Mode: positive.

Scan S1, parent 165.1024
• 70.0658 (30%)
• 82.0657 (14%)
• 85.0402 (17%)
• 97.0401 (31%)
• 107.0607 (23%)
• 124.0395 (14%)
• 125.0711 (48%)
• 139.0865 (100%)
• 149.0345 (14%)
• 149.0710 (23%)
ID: Ion formula probably C9H13N2O+. Estimated probability 0.79. It comes off at 465 s.
Peaks: 149.0710 C8H9N2O+; 139.0865 C7H11N2O+; 125.0711 C6H9N2O+; 107.0607 C6H7N2+; 97.0401 C4H5N2O+; 85.0402 C3H5N2O+; 82.0657 C5H8N+; 70.0658 C4H8N+

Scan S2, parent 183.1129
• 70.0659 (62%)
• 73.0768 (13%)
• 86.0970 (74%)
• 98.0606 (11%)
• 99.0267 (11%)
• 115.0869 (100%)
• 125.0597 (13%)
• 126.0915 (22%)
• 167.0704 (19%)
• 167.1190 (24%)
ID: C9H15N2O2+; most likely C9H14N2O2 as [M+H]+. No structure assigned. Estimated probability 0.83. It comes off at 462 s.
Peaks: 126.0915 C7H12NO+; 125.0597 C7H9O2+; 115.0869 C5H11N2O+; 98.0606 C5H8NO+; 86.0970 C5H12N+; 73.0768 C3H9N2+; 70.0659 C4H8N+

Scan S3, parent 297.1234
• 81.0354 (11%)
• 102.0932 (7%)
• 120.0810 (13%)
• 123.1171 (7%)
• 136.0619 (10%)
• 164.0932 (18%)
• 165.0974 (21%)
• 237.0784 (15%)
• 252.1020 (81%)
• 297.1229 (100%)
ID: Ion formula probably C17H17N2O3+. A better scan would help confirm this. Estimated probability 0.71. It comes off at 467 s.
Peaks: 297.1229 precursor; 252.1020 C16H14NO2+; 237.0784 C15H11NO2+•; 120.0810 C8H10N+

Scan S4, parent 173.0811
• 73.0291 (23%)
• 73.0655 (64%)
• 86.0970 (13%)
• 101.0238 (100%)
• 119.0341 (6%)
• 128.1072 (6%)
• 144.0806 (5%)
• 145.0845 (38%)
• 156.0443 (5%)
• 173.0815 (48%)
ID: Fragments with one fitting formula: 119.0341 C4H7O4+, 101.0238 C4H5O3+. It comes off at 481 s.

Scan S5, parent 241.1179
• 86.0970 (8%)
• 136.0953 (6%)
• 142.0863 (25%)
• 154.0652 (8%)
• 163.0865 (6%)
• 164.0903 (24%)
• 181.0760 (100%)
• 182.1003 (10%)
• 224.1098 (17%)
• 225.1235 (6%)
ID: Composition C11H17N2O4+; not identified further. A better scan would help confirm this. Some main peaks are unassigned, so the spectrum may be mixed. It comes off at 475 s.

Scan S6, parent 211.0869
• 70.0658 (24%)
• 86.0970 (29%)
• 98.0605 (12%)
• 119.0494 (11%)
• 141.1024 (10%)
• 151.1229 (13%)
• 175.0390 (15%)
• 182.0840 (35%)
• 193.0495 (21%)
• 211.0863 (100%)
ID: Ion formula probably C13H11N2O+. A better scan would help confirm this. It comes off at 469 s.

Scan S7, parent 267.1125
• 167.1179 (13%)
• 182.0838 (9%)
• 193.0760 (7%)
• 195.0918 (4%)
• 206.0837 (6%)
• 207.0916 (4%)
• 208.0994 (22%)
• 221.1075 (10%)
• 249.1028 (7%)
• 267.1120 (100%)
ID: C16H15N2O2+; most likely C16H14N2O2 as [M+H]+. No structure assigned. Estimated probability 0.76. It comes off at 481 s.
Peaks: 267.1120 precursor; 249.1028 C16H13N2O+; 221.1075 C15H13N2+; 208.0994 C14H12N2+•; 207.0916 C14H11N2+; 206.0837 C14H10N2+•; 195.0918 C13H11N2+; 193.0760 C13H9N2+; 182.0838 C12H10N2+•

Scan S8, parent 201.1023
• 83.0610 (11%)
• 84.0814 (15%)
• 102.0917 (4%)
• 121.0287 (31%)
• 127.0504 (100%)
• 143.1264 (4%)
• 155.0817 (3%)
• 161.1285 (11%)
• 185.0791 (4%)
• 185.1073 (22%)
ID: Ion formula probably C12H13N2O+. Another ion of the same compound would help confirm this. Some main peaks are unassigned, so the spectrum may be mixed. It comes off at 470 s.

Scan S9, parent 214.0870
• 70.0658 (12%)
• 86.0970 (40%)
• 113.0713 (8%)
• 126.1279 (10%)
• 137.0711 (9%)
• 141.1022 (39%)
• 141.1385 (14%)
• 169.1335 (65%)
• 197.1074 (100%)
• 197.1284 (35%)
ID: Fragments with one fitting formula: 141.1022 C7H13N2O+, 137.0711 C7H9N2O+. It comes off at 476 s.

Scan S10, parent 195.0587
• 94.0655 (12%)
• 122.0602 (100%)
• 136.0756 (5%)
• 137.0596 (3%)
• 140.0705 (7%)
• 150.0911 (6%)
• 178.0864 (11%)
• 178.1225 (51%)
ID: Fragments with one fitting formula: 136.0756 C8H10NO+, 122.0602 C7H8NO+, 94.0655 C6H8N+. It comes off at 479 s.

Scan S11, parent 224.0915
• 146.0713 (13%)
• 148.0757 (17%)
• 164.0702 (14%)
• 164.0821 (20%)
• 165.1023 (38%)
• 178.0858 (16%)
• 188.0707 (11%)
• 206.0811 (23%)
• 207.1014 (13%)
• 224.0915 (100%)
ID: Composition C11H14NO4+; not identified further. Estimated probability 0.97. It comes off at 478 s.
Peaks: 224.0915 precursor; 206.0811 C11H12NO3+; 188.0707 C11H10NO2+; 178.0858 C10H12NO2+; 164.0702 C9H10NO2+; 148.0757 C9H10NO+

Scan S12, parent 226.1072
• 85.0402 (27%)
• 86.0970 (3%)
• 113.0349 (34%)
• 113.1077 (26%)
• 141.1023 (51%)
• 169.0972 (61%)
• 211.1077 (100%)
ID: Composition C11H16NO4+; not identified further. A better scan would help confirm this. Some main peaks are unassigned, so the spectrum may be mixed. It comes off at 463 s.

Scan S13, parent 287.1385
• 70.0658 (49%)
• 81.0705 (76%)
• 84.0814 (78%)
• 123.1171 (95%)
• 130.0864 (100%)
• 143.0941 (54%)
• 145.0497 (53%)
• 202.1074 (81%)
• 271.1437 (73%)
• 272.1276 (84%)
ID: C16H19N2O3+; most likely C16H18N2O3 as [M+H]+. No structure assigned. A better scan would help confirm this. Estimated probability 0.75. It comes off at 475 s.
Peaks: 130.0864 C6H12NO2+; 123.1171 C9H15+; 84.0814 C5H10N+; 81.0705 C6H9+; 70.0658 C4H8N+

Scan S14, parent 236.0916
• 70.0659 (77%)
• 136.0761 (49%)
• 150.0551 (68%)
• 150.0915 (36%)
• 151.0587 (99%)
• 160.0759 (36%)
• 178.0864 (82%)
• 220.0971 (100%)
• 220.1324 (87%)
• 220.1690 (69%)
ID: Ion formula probably C12H14NO4+. Estimated probability 0.83. It comes off at 462 s.
Peaks: 178.0864 C10H12NO2+; 160.0759 C10H10NO+; 150.0915 C9H12NO+; 150.0551 C8H8NO2+; 136.0761 C8H10NO+; 70.0659 C4H8N+

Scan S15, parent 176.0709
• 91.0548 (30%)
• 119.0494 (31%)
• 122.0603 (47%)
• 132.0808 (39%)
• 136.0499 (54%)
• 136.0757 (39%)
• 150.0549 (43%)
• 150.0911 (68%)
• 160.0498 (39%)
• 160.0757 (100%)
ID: Composition C10H10NO2+; not identified further. Estimated probability 1.00. It comes off at 480 s.
Peaks: 150.0549 C8H8NO2+; 132.0808 C9H10N+; 122.0603 C7H8NO+; 119.0494 C8H7O+; 91.0548 C7H7+

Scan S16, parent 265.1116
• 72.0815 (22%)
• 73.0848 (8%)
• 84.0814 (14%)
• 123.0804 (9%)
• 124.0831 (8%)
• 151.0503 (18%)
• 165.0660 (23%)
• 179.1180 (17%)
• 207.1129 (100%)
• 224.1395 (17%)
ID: Ion formula probably C12H17N4OS+. The call may need more than this one scan. Some main peaks are unassigned, so the spectrum may be mixed. It comes off at 462 s.

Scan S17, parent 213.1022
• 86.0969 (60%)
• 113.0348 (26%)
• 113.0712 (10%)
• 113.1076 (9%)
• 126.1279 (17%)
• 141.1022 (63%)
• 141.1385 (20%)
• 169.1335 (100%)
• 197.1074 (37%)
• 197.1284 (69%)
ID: Ion formula probably C13H13N2O+. A better scan would help confirm this. Some main peaks are unassigned, so the spectrum may be mixed. It comes off at 477 s.

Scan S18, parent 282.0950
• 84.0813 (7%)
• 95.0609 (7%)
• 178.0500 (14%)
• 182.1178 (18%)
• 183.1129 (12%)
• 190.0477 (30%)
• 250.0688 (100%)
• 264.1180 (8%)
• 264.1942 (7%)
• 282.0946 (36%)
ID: Ion formula probably C11H17NNaO6+. Another ion of the same compound would help confirm this. Estimated probability 0.70. It comes off at 466 s.
Peaks: 282.0946 precursor; 250.0688 C10H13NNaO5+; 190.0477 C8H9NNaO3+; 178.0500 C9H8NO3+; 84.0813 C5H10N+

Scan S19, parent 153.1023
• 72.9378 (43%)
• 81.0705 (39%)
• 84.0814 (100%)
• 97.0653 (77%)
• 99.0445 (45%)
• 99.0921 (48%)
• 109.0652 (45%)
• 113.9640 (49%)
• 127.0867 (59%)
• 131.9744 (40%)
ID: Ion formula probably C8H13N2O+. A better scan would help confirm this. Estimated probability 0.89. It comes off at 477 s.
Peaks: 127.0867 C6H11N2O+; 109.0652 C7H9O+; 99.0921 C5H11N2+; 97.0653 C6H9O+; 84.0814 C5H10N+; 81.0705 C6H9+

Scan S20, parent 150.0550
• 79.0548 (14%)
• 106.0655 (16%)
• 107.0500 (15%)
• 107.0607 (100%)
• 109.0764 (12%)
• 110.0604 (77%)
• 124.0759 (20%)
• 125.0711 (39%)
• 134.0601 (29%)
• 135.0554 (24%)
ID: Composition C8H8NO2+; not identified further. Some main peaks are unassigned, so the spectrum may be mixed. It comes off at 473 s.

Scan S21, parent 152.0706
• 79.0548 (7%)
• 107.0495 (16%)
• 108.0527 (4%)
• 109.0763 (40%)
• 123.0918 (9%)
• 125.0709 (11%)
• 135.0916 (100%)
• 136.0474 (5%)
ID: Composition C8H10NO2+; not identified further. Some main peaks are unassigned, so the spectrum may be mixed. It comes off at 482 s.

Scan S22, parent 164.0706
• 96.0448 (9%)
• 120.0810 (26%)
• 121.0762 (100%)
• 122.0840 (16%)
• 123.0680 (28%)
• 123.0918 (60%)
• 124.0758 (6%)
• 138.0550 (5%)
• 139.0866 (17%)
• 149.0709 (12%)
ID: Ion formula probably C9H10NO2+. Some main peaks are unassigned, so the spectrum may be mixed. It comes off at 463 s.

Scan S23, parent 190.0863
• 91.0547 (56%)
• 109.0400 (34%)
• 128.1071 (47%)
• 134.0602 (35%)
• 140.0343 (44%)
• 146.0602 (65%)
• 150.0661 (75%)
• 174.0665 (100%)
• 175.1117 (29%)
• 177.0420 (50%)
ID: Ion formula probably C11H12NO2+. A better scan would help confirm this. It comes off at 482 s.

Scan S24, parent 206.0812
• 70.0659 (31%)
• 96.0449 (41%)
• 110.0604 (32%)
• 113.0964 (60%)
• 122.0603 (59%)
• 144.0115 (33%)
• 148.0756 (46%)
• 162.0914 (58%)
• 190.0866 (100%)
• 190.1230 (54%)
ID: Composition C11H12NO3+; not identified further. Estimated probability 0.99. It comes off at 464 s.
Peaks: 162.0914 C10H12NO+; 148.0756 C9H10NO+; 122.0603 C7H8NO+; 110.0604 C6H8NO+; 96.0449 C5H6NO+; 70.0659 C4H8N+

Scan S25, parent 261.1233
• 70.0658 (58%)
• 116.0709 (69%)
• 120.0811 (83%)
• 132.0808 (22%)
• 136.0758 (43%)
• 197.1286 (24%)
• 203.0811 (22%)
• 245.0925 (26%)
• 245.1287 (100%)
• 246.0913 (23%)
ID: C14H17N2O3+; most likely C14H16N2O3 as [M+H]+. No structure assigned. Estimated probability 0.86. It comes off at 482 s.
Peaks: 245.0925 C13H13N2O3+; 203.0811 C11H11N2O2+; 136.0758 C8H10NO+; 132.0808 C9H10N+; 120.0811 C8H10N+; 116.0709 C5H10NO2+; 70.0658 C4H8N+

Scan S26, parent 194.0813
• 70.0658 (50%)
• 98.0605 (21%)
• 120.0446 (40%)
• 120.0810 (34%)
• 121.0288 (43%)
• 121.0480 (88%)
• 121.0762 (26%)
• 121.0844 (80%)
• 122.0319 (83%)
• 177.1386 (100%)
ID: Composition C10H12NO3+; not identified further. A better scan would help confirm this. Some main peaks are unassigned, so the spectrum may be mixed. It comes off at 474 s.

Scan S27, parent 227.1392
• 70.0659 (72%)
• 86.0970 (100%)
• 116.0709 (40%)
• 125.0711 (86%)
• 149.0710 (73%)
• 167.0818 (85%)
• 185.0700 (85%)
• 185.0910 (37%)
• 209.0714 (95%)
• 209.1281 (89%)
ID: C11H19N2O3+; most likely C11H18N2O3 as [M+H]+. No structure assigned. Estimated probability 0.82. It comes off at 467 s.
Peaks: 209.1281 C11H17N2O2+; 167.0818 C8H11N2O2+; 149.0710 C8H9N2O+; 125.0711 C6H9N2O+; 116.0709 C5H10NO2+; 86.0970 C5H12N+; 70.0659 C4H8N+

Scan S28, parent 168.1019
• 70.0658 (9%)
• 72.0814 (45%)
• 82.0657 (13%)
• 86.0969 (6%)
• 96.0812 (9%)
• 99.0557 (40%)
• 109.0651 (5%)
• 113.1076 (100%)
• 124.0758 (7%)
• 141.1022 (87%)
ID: C9H14NO2+; most likely C9H13NO2 as [M+H]+. No structure assigned. Some main peaks are unassigned, so the spectrum may be mixed. It comes off at 473 s.

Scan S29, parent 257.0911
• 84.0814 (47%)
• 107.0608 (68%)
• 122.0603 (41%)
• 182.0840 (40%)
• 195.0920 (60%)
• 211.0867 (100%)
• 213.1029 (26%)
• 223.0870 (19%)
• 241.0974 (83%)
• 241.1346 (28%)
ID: Losses from the precursor: CH2O2 to 211.0867. Fragments with one fitting formula: 122.0603 C7H8NO+, 107.0608 C6H7N2+. It comes off at 467 s.

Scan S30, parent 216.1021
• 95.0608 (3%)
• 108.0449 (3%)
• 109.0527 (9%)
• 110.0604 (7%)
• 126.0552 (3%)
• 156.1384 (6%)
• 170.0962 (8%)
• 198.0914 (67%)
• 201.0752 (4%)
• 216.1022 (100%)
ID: C13H14NO2+; most likely C13H13NO2 as [M+H]+. No structure assigned. A better scan would help confirm this. Estimated probability 0.88. It comes off at 463 s.
Peaks: 216.1022 precursor; 198.0914 C13H12NO+; 170.0962 C12H12N+; 126.0552 C6H8NO2+; 110.0604 C6H8NO+; 109.0527 C6H7NO+•; 108.0449 C6H6NO+

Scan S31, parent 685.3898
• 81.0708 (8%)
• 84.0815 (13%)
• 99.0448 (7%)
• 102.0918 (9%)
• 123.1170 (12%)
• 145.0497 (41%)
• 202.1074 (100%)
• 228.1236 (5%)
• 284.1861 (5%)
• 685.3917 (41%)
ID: Ion formula probably C34H57N2O12+. Estimated probability 0.67. It comes off at 466 s.
Peaks: 685.3917 precursor; 284.1861 C15H26NO4+; 228.1236 C11H18NO4+; 202.1074 C9H16NO4+; 145.0497 C6H9O4+; 123.1170 C9H15+; 102.0918 C5H12NO+; 99.0448 C5H7O2+; 84.0815 C5H10N+; 81.0708 C6H9+
Chance of each structure for C34H56N2O12 [M+H]+: CC1(C)CC(OC(=O)CCC(=O)OC2CC(C)(C)N(CCOC(=O)CCC(=O)O)C(C)(C)C2)CC(C)(C)N1CCOC(=O)CCC(=O)O (in silico) 0.19; something else 0.81

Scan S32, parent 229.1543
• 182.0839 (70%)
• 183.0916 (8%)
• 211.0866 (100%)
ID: Composition C11H21N2O3+; not identified further. A better scan would help confirm this. Some main peaks are unassigned, so the spectrum may be mixed. It comes off at 469 s.

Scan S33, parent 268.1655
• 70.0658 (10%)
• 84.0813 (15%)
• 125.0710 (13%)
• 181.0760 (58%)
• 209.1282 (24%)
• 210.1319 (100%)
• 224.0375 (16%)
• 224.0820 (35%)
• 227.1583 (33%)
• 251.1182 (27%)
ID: Composition C13H22N3O3+; not identified further. A better scan would help confirm this. Some main peaks are unassigned, so the spectrum may be mixed. It comes off at 475 s.

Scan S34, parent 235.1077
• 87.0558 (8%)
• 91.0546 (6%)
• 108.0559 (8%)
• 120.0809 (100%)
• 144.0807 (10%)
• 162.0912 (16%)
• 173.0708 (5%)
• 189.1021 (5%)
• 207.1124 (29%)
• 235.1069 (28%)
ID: Tentatively CYCLO(-PHE-SER), O=C1NC(Cc2ccccc2)C(=O)NC1CO or a related isomer (C12H14N2O3, [M+H]+). Class: Carboxylic acids and derivatives. Estimated probability 0.60. It comes off at 471 s.
Peaks: 235.1069 precursor; 207.1124 C11H15N2O2+; 189.1021 C11H13N2O+; 173.0708 C10H9N2O+; 162.0912 C10H12NO+; 144.0807 C10H10N+; 120.0809 C8H10N+; 91.0546 C7H7+; 87.0558 C3H7N2O+
Chance of each structure: CYCLO(-PHE-SER), O=C1NC(Cc2ccccc2)C(=O)NC1CO as [M+H]+ 0.60; Ser-phe, NC(CO)C(=O)NC(Cc1ccccc1)C(=O)O as [M+H-H2O]+ 0.06; something else 0.34

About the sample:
Species: Streptomyces scabies
Instrument: Q Exactive
Study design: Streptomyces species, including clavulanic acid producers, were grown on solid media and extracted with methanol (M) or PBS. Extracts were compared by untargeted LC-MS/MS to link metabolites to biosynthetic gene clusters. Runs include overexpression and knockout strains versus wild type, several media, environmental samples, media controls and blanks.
Medium: YMS
Genotype: knockout
Extract: methanol
Study: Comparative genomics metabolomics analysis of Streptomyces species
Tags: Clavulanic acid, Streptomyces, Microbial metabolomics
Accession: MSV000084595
